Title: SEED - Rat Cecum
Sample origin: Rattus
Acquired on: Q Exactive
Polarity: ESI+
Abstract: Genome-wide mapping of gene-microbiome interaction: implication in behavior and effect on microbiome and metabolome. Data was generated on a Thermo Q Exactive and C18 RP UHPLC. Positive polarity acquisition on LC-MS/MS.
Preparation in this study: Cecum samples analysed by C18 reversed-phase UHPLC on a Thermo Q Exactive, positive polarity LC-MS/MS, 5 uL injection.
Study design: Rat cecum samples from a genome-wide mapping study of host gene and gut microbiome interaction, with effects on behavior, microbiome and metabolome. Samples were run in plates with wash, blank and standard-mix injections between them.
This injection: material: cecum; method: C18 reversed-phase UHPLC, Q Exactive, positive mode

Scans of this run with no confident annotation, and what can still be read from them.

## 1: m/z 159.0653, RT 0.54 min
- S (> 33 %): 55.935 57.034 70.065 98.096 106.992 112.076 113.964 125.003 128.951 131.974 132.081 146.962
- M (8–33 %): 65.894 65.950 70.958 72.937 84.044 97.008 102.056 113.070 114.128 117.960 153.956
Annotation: Reads as inorganic or metal-containing ion. This scan alone may not settle the call.

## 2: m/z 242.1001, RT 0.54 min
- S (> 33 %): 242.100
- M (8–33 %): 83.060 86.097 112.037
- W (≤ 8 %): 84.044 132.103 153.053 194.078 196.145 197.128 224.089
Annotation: Composition C9H17NNaO5+; not identified further.

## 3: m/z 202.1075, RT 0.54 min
- S (> 33 %): 86.097 [C5H12N+ loss of C4H4O4] 116.034 [C4H6NO3+ from *C(=O)NCCC(=O)O] 142.086 [C7H12NO2+ loss of C2H4O2] 156.139 184.097 [C9H14NO3+ loss of H2O] 202.107 [precursor]
- M (8–33 %): 72.045 [C3H6NO+ loss of C6H10O3] 73.029 [C3H5O2+ loss of C6H11NO2] 98.024 [C4H4NO2+ loss of C5H12O2] 124.076 [C7H10NO+ loss of C2H6O3] 173.129
- W (≤ 8 %): 50.036 53.923 69.070 [C5H9+ loss of C4H7NO4] 70.066 [C4H8N+ loss of C5H8O4] 76.025 85.065 [C5H9O+ loss of C4H7NO3] 100.040 [C4H6NO2+ loss of C5H10O2] 105.047 128.071 [C6H10NO2+ loss of C3H6O2] 156.102 [C8H14NO2+ loss of CH2O2] 160.098 [C7H14NO3+ loss of C2H2O]
Annotation: Likely pantothenic acid, CC(C)(CO)C(O)C(=O)NCCC(=O)O (C9H17NO5, [M+H-H2O]+).
Candidates for C9H17NO5 [M+H-H2O]+, with the chance of each: pantothenic acid, CC(C)(CO)C(O)C(=O)NCCC(=O)O (0.85); other (0.15)

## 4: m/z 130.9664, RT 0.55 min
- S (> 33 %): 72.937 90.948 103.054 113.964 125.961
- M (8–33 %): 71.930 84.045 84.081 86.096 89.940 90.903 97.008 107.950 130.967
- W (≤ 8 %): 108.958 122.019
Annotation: Likely iron adduct ion: FeC2H5NO2+.

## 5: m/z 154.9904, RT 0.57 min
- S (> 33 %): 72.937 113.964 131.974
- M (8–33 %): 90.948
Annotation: Reads as inorganic or metal-containing ion.

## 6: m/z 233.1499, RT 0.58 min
- S (> 33 %): 74.060 [C3H8NO+ loss of C7H13NO3]
- M (8–33 %): 56.050 [C3H6N+ loss of C7H15NO4] 86.096 [C5H12N+ loss of C5H9NO4] 132.102 [C6H14NO2+ loss of C4H7NO2] 187.144 [C9H19N2O2+ loss of CH2O2] 233.150 [precursor]
- W (≤ 8 %): 84.960 85.028 [C4H5O2+ loss of C6H16N2O2] 215.140
Annotation: C10H21N2O4+; most likely C10H20N2O4 as [M+H]+. No structure assigned. Likely class: Carboxylic acids and derivatives.
Candidates for C10H20N2O4 [M+H]+, with the chance of each: Threonylleucine, CC(C)CC(NC(=O)C(N)C(C)O)C(=O)O (0.30); Thr-Ile, CCC(C)C(NC(=O)C(N)C(C)O)C(=O)O (0.10); other (0.60)

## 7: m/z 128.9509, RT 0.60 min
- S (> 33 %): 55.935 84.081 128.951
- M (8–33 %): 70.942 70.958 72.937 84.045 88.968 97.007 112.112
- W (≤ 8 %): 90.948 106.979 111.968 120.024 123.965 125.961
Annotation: Reads as inorganic or metal-containing ion.

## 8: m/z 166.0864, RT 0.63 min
- S (> 33 %): 84.960 120.081 [C8H10N+ phenylalanine immonium] 142.967
- W (≤ 8 %): 83.930 102.970 121.084
Annotation: Likely Phenylalanine, NC(Cc1ccccc1)C(=O)O (C9H11NO2, [M+H]+). Likely class: Carboxylic acids and derivatives.
Candidates for C9H11NO2 [M+H]+, with the chance of each: Phenylalanine, NC(Cc1ccccc1)C(=O)O (0.86); other (0.14)

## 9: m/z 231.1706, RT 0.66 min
- S (> 33 %): 85.029 [C4H5O2+ loss of C7H18N2O] 86.097 [C5H12N+ loss of C6H11NO3]
- M (8–33 %): 84.960
- W (≤ 8 %): 70.066 [C4H8N+ loss of C7H15NO3] 110.129 140.041 158.189 192.910
Annotation: Tentative composition C11H23N2O3+. Likely class: Carboxylic acids and derivatives.
Candidates for C11H22N2O3 [M+H]+, with the chance of each: Leucylvaline, CC(C)CC(N)C(=O)NC(C(=O)O)C(C)C (0.09); H-Ile-Val-OH, CCC(C)C(N)C(=O)NC(C(=O)O)C(C)C (0.09); other (0.82)

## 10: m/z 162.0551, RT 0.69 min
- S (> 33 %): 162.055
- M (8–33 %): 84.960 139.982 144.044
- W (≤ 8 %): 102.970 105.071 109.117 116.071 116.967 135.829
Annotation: Composition C9H8NO2+; not identified further.

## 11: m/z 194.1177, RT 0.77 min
- S (> 33 %): 135.044 [C8H7O2+ loss of C3H9N] 194.118 [precursor]
- M (8–33 %): 58.066 [C3H8N+ loss of C8H8O2]
- W (≤ 8 %): 107.049 [C7H7O+ loss of C4H9NO] 147.895
Annotation: [M]+ of C11H16NO2; best candidate, uncertain: (4-carboxyphenyl)methyl-trimethylazanium, C[N+](C)(C)Cc1ccc(C(=O)O)cc1.
Candidates for C11H16NO2 [M]+, with the chance of each: (4-carboxyphenyl)methyl-trimethylazanium, C[N+](C)(C)Cc1ccc(C(=O)O)cc1 (0.58); (3-carboxyphenyl)methyl-trimethylazanium, C[N+](C)(C)Cc1cccc(C(=O)O)c1 (0.06); other (0.36)

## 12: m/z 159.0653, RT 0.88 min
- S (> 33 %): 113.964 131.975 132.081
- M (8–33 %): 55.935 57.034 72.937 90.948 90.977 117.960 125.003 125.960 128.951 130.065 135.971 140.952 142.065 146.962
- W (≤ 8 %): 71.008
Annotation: Tentative composition C7H11O4+. The call may need more than this one scan. Much of the strong signal is not assigned to this ion.

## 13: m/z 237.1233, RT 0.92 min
- S (> 33 %): 120.081 [C8H10N+ loss of C4H7NO3] 137.107 [C8H13N2+ loss of C4H4O3] 166.086 [C9H12NO2+ loss of C3H5NO]
- M (8–33 %): 115.096 123.029 186.153 190.124
Annotation: C12H17N2O3+; most likely C12H16N2O3 as [M+H]+. No structure assigned. This scan alone may not settle the call.

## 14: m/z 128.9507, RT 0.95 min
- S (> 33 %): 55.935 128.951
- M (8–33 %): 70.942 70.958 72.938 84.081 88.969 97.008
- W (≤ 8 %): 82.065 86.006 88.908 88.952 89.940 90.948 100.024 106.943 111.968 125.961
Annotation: Reads as inorganic or metal-containing ion.

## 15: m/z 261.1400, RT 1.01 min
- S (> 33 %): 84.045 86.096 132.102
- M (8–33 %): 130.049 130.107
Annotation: Low-mass fragments fit 132.102 C6H14NO2+, 84.045 C4H6NO+. Possible markers: 84.045 (glutamate or glutamine fragment).

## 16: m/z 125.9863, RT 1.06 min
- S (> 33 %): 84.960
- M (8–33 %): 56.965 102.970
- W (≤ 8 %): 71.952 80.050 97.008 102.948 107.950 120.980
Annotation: Likely calcium adduct ion: CaC3H4NO2+.
